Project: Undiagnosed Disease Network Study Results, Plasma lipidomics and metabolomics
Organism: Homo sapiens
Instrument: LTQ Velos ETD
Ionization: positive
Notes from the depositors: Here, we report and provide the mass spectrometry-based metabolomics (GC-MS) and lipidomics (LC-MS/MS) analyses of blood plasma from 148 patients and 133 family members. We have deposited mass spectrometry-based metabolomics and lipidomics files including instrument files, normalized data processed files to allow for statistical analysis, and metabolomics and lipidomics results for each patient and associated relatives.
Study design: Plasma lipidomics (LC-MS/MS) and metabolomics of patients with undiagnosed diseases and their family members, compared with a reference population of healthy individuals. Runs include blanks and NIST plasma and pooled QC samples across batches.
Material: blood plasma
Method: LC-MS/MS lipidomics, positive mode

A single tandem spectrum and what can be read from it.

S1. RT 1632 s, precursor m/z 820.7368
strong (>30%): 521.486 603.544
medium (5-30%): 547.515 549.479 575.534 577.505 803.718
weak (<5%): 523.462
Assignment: Ion formula C51H98NO6+; adduct and structure open. This scan alone may not settle the call.
